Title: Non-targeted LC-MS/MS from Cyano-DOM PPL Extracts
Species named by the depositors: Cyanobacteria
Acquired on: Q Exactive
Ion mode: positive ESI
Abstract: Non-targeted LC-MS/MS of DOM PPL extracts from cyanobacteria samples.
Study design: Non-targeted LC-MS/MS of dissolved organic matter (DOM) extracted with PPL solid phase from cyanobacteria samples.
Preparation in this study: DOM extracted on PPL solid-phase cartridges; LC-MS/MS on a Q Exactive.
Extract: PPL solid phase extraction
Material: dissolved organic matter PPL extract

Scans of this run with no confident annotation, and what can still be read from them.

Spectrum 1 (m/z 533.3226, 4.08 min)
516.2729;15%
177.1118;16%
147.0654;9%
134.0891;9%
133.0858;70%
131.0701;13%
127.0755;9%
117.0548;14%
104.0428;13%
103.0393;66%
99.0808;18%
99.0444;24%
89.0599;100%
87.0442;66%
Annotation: By mass alone: 117.0548 C5H9O3+, 103.0393 C4H7O3+, 99.0808 C6H11O+, 99.0444 C5H7O2+, 89.0599 C4H9O2+, 87.0442 C4H7O2+. Often a marker: 89.0599 (polyethylene glycol unit); isomers are possible. Ranked ion formulas (unconfirmed): C29H45N2O7+ (82% of fragment height).

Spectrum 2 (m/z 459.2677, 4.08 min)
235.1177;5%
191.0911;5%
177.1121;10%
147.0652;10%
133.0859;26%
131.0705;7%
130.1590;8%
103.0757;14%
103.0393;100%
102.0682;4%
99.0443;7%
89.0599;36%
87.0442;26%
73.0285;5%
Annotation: By mass alone: 130.1590 C8H20N+, 103.0757 C5H11O2+, 103.0393 C4H7O3+, 89.0599 C4H9O2+, 87.0442 C4H7O2+. Often a marker: 89.0599 (polyethylene glycol unit); isomers are possible.

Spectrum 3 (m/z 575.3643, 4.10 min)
575.3638;6% "C26H55O13+ precursor"
231.1591;4% "C12H23O4+"
195.1225;5% "C8H19O5+"
187.1336;6% "C10H19O3+"
177.1120;21% "C8H17O4+"
143.1071;13% "C8H15O2+"
133.0859;70% "C6H13O3+"
131.0701;5% "C6H11O3+"
107.0708;3%
99.0808;21% "C6H11O+"
89.0599;100% "C4H9O2+"
87.0441;13% "C4H7O2+"
81.0702;9% "C6H9+"
73.0284;6% "C3H5O2+"
Annotation: Best ion formula, uncertain: C26H55O13+.

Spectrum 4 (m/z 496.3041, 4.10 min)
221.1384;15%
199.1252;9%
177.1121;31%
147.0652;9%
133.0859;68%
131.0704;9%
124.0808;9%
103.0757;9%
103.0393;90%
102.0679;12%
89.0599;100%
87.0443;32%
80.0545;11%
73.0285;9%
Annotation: By mass alone: 103.0757 C5H11O2+, 103.0393 C4H7O3+, 89.0599 C4H9O2+, 87.0443 C4H7O2+, 73.0285 C3H5O2+. Often a marker: 89.0599 (polyethylene glycol unit); isomers are possible. Ranked ion formulas (unconfirmed): C23H47NO8P+ (92% of fragment height).

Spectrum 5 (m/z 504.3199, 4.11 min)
487.3114;27% "C25H45NO8+•"
177.1123;22% "C8H17O4+"
175.0967;9% "C8H15O4+"
143.1066;7% "C8H15O2+"
133.0860;77% "C6H13O3+"
131.0703;18% "C6H11O3+"
130.1593;14%
103.0757;9% "C5H11O2+"
103.0391;7% "C4H7O3+"
99.0807;8% "C6H11O+"
89.0599;100% "C4H9O2+"
87.0443;48% "C4H7O2+"
74.0965;12%
73.0285;9% "C3H5O2+"
Annotation: Best ion formula, uncertain: C25H46NO9+. The call may need more than this one scan.

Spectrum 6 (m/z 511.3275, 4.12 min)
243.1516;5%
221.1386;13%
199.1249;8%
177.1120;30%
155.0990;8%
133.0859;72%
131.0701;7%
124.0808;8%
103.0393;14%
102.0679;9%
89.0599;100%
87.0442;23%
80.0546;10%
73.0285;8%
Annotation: By mass alone: 103.0393 C4H7O3+, 89.0599 C4H9O2+, 87.0442 C4H7O2+, 73.0285 C3H5O2+. Often a marker: 89.0599 (polyethylene glycol unit); isomers are possible.

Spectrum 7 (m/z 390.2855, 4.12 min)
337.2375;53% "C20H33O4+ (2 H2O + NH3 lost)"
319.2270;100% "C20H31O3+ (H9NO3 lost)"
301.2166;45% "C20H29O2+ (H11NO4 lost)"
269.1749;35%
251.1642;66%
233.1538;47%
223.1694;65%
155.1067;61% "C9H15O2+"
153.0910;17% "C9H13O2+"
137.0960;36% "C9H13O+"
127.1118;57% "C8H15O+"
97.0651;38% "C6H9O+"
95.0494;25% "C6H7O+"
74.0965;32%
Annotation: Best ion formula, uncertain: C20H40NO6+. A better scan would help confirm this.

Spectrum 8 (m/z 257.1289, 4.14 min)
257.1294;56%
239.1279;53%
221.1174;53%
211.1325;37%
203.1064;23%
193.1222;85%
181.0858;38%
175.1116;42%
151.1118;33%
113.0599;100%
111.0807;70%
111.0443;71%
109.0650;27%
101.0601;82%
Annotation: By mass alone: 101.0601 C5H9O2+. Ranked ion formulas (unconfirmed): C15H17N2O2+ (72% of fragment height).

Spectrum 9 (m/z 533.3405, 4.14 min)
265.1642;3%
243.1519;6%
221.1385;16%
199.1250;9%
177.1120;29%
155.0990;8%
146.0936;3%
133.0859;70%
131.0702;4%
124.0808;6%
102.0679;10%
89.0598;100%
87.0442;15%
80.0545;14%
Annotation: By mass alone: 89.0598 C4H9O2+, 87.0442 C4H7O2+. Often a marker: 89.0598 (polyethylene glycol unit); isomers are possible.

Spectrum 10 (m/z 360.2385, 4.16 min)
325.2015;45% "C18H29O5+ (H2O + NH3 lost)"
307.1898;42% "C18H27O4+ (2 H2O + NH3 lost)"
289.1797;30% "C18H25O3+ (H9NO3 lost)"
267.1591;52% "C15H23O4+ (C3H11NO2 lost)"
251.1277;66%
249.1485;100% "C15H21O3+ (C3H13NO3 lost)"
233.1171;41%
211.0965;46%
209.1170;35%
205.1223;32%
193.0857;27% "C11H13O3+ (C7H21NO3 lost)"
165.0909;43% "C10H13O2+ (C8H21NO4 lost)"
147.0805;36% "C10H11O+"
74.0965;85%
Annotation: Best ion formula, uncertain: C18H34NO6+.

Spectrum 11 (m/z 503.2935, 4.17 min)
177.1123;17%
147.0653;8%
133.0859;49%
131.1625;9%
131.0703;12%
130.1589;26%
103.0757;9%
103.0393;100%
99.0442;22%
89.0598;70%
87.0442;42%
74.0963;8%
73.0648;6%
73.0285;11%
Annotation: By mass alone: 130.1589 C8H20N+, 103.0757 C5H11O2+, 103.0393 C4H7O3+, 89.0598 C4H9O2+, 87.0442 C4H7O2+, 74.0963 C4H12N+, 73.0285 C3H5O2+. Often a marker: 89.0598 (polyethylene glycol unit); isomers are possible.

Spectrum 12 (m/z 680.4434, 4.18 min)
663.4161;13% "C30H63O15+ (NH3 lost)"
231.1592;5% "C12H23O4+"
221.1385;4%
187.1327;8% "C10H19O3+"
177.1119;20% "C8H17O4+"
143.1066;9% "C8H15O2+"
133.0858;67% "C6H13O3+"
131.0702;4% "C6H11O3+"
113.0962;3%
99.0807;20% "C6H11O+"
89.0598;100% "C4H9O2+"
87.0442;16% "C4H7O2+"
81.0700;8% "C6H9+"
73.0284;4% "C3H5O2+"
Annotation: Tentatively OCCOCCOCCOCCOCCOCCOCCCCOCCOCCOCCOCCOCCOCCOCCO or a related isomer (C30H62O15, [M+NH4]+).
Candidates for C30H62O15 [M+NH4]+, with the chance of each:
CCOCCOCCOCCOCCOCCOCCOCCOCCOCCOCCOCCOCCOCCOCCO 30%
OCCOCCOCCOCCOCCOCCOCCCCOCCOCCOCCOCCOCCOCCOCCO 17%
something else 53%

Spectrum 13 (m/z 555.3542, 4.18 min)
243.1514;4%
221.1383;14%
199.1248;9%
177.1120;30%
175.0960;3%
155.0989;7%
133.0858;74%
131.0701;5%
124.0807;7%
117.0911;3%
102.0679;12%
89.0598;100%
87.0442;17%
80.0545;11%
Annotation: By mass alone: 89.0598 C4H9O2+, 87.0442 C4H7O2+. Often a marker: 89.0598 (polyethylene glycol unit); isomers are possible.

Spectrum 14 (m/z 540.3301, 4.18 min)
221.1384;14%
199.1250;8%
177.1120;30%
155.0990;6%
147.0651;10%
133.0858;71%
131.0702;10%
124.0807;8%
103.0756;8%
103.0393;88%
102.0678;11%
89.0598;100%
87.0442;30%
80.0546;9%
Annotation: By mass alone: 103.0756 C5H11O2+, 103.0393 C4H7O3+, 89.0598 C4H9O2+, 87.0442 C4H7O2+. Often a marker: 89.0598 (polyethylene glycol unit); isomers are possible. Ranked ion formulas (unconfirmed): C25H51NO9P+ (93% of fragment height).

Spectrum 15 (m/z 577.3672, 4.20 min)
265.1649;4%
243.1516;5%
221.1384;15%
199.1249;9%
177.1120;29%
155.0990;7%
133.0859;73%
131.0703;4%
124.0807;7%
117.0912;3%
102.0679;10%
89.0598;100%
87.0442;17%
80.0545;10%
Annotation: By mass alone: 89.0598 C4H9O2+, 87.0442 C4H7O2+. Often a marker: 89.0598 (polyethylene glycol unit); isomers are possible.

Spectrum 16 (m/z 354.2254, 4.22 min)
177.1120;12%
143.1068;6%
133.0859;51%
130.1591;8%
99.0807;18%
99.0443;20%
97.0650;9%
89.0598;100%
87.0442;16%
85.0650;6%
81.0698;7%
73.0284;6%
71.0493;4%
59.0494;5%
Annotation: By mass alone: 130.1591 C8H20N+, 89.0598 C4H9O2+, 87.0442 C4H7O2+, 81.0698 C6H9+, 73.0284 C3H5O2+, 59.0494 C3H7O+. Often a marker: 89.0598 (polyethylene glycol unit); isomers are possible.

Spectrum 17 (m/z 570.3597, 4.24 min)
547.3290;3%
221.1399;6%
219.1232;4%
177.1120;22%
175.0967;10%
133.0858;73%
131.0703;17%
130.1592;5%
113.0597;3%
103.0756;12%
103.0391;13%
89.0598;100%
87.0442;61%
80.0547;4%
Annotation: By mass alone: 103.0756 C5H11O2+, 103.0391 C4H7O3+, 89.0598 C4H9O2+, 87.0442 C4H7O2+. Often a marker: 89.0598 (polyethylene glycol unit); isomers are possible.

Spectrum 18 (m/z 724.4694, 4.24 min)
707.4421;8% "C32H67O16+ (NH3 lost)"
231.1592;5% "C12H23O4+"
221.1384;4%
187.1326;7% "C10H19O3+"
177.1119;22% "C8H17O4+"
143.1066;8% "C8H15O2+"
133.0858;68% "C6H13O3+"
131.0702;4% "C6H11O3+"
113.0963;4%
99.0807;16% "C6H11O+"
89.0598;100% "C4H9O2+"
87.0442;16% "C4H7O2+"
81.0700;6% "C6H9+"
73.0284;4%
Annotation: Best ion formula, uncertain: C32H70NO16+.
Candidates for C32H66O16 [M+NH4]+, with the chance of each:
OCCOCCOCCOCCOCCOCCOCCOCCCCOCCOCCOCCOCCOCCOCCOCCO (in silico) 11%
CCOCCOCCOCCOCCOCCOCCOCCOCCOCCOCCOCCOCCOCCOCCOCCO 4%
something else 85%

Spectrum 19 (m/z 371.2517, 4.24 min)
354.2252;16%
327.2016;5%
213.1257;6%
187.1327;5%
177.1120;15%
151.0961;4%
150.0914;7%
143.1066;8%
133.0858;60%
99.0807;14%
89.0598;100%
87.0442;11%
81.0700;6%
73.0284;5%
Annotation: Precursor loses NH3 to 354.2252. By mass alone: 89.0598 C4H9O2+, 87.0442 C4H7O2+, 81.0700 C6H9+, 73.0284 C3H5O2+. Often a marker: 89.0598 (polyethylene glycol unit); isomers are possible.

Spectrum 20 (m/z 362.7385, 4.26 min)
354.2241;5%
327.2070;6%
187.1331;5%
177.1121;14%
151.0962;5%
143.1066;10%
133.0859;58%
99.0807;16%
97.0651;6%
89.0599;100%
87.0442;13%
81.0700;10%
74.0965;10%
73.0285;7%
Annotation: By mass alone: 97.0651 C6H9O+, 89.0599 C4H9O2+, 87.0442 C4H7O2+, 81.0700 C6H9+, 74.0965 C4H12N+, 73.0285 C3H5O2+. Often a marker: 89.0599 (polyethylene glycol unit); isomers are possible.

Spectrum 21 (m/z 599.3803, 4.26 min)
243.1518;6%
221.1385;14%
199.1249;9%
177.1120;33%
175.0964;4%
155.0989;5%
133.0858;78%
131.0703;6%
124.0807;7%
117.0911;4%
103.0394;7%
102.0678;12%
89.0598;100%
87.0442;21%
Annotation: By mass alone: 103.0394 C4H7O3+, 89.0598 C4H9O2+, 87.0442 C4H7O2+. Often a marker: 89.0598 (polyethylene glycol unit); isomers are possible.

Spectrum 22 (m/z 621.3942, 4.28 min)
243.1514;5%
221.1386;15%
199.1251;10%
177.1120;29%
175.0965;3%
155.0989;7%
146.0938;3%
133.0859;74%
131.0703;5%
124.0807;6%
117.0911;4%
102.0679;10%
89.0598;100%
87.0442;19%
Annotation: By mass alone: 89.0598 C4H9O2+, 87.0442 C4H7O2+. Often a marker: 89.0598 (polyethylene glycol unit); isomers are possible.

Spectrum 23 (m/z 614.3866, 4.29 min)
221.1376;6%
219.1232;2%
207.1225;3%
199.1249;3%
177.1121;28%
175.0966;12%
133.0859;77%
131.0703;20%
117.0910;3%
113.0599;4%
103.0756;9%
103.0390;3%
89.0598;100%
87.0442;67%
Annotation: By mass alone: 89.0598 C4H9O2+, 87.0442 C4H7O2+. Often a marker: 89.0598 (polyethylene glycol unit); isomers are possible.

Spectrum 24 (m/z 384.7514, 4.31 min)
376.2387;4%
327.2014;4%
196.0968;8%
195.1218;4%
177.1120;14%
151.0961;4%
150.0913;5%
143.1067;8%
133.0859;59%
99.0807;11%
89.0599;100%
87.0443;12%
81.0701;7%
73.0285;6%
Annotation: By mass alone: 89.0599 C4H9O2+, 87.0443 C4H7O2+, 81.0701 C6H9+, 73.0285 C3H5O2+. Often a marker: 89.0599 (polyethylene glycol unit); isomers are possible.

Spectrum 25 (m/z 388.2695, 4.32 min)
388.2699;100% "C20H38NO6+ precursor"
343.2110;26% "C18H31O6+ (C2H7N lost)"
325.2009;69% "C18H29O5+ (C2H9NO lost)"
307.1910;35% "C18H27O4+ (C2H11NO2 lost)"
267.1595;22%
251.1280;30%
183.1010;20% "C10H15O3+"
169.0858;41% "C9H13O3+"
139.0753;20% "C8H11O2+"
130.1590;77%
123.0805;24% "C8H11O+"
109.0650;26% "C7H9O+"
89.0599;32% "C4H9O2+"
74.0965;96%
Annotation: Best ion formula, uncertain: C20H38NO6+. A better scan would help confirm this.

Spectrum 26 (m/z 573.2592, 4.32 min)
573.2584;28% "C25H41N4O9S+ precursor"
509.2597;3%
412.2074;1%
382.1244;3%
263.1026;2%
181.0606;2%
180.0687;100% "C6H14NO3S+"
149.0267;3%
131.0161;1%
128.1434;72% "C8H18N+"
116.0708;12% "C5H10NO2+"
88.0395;59% "C3H6NO2+"
70.0652;19% "C4H8N+"
69.0699;4%
Annotation: Ion C25H41N4O9S+, likely [M+H]+ of C25H40N4O9S; structure open.

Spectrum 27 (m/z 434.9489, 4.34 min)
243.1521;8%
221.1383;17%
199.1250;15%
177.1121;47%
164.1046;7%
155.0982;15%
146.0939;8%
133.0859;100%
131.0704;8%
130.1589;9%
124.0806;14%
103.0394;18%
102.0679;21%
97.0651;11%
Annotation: By mass alone: 130.1589 C8H20N+, 103.0394 C4H7O3+, 97.0651 C6H9O+.

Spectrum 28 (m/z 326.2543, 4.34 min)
309.2274;20% "C15H33O6+ (NH3 lost)"
233.1747;2%
222.0760;2%
193.1429;2%
176.0704;1%
175.1327;11% "C9H19O3+ (C6H17NO3 lost)"
131.0855;1%
131.0492;3%
117.0912;40% "C6H13O2+"
115.0755;2%
99.0808;3%
74.0965;1%
59.0493;100% "C3H7O+"
57.0337;7% "C3H5O+"
Annotation: Likely PPG (5), CC(O)COC(C)COC(C)COC(C)COC(C)CO (C15H32O6, [M+NH4]+).
Candidates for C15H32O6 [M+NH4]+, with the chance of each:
PPG (5), CC(O)COC(C)COC(C)COC(C)COC(C)CO 71%
OCCCOCCCOCCCOCCCOCCCO 9%
CC(O)COCC(C)OC(C)COCC(C)OC(C)CO 3%
something else 17%

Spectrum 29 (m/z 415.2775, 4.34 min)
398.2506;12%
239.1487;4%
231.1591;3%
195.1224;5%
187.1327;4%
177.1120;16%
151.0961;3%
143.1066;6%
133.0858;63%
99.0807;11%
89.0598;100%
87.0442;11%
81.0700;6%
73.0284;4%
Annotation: Precursor loses NH3 to 398.2506. By mass alone: 89.0598 C4H9O2+, 87.0442 C4H7O2+, 81.0700 C6H9+. Often a marker: 89.0598 (polyethylene glycol unit); isomers are possible.
